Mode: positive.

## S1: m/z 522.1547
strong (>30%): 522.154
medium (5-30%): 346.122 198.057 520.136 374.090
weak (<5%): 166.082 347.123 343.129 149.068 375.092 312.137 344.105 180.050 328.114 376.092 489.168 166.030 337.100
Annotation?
Losses from the precursor: C6H8O6 to 346.122. Tentative composition C23H28N3O9S+. Confidence 0.70. tR 149 s.

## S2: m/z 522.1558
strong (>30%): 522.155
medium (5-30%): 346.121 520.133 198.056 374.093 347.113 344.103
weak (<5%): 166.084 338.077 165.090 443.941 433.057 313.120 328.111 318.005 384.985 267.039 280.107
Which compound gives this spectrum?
Losses from the precursor: C6H8O6 to 346.121. Tentative composition C23H28N3O9S+. This scan alone may not settle the call. Confidence 0.69. tR 150 s.

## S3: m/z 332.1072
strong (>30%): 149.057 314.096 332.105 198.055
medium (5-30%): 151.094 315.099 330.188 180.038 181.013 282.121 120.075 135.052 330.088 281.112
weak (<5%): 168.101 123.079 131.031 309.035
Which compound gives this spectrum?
Losses from the precursor: H2O to 314.096. [M+H]+ of C16H17N3O3S; best candidate, uncertain: COc1c(C)cnc(CS(=O)c2nc3ccc(O)cc3[nH]2)c1C. This scan alone may not settle the call. Confidence 0.63. tR 143 s.
Chance of each structure for C16H17N3O3S [M+H]+: COc1c(C)cnc(CS(=O)c2nc3ccc(O)cc3[nH]2)c1C, p=0.63 | none of these, p=0.37

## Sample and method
Organism or sample type: Homo sapiens
Instrument: maXis
Clinical group: healthy
Material: urine
Study: DrugMetabolism
Keywords: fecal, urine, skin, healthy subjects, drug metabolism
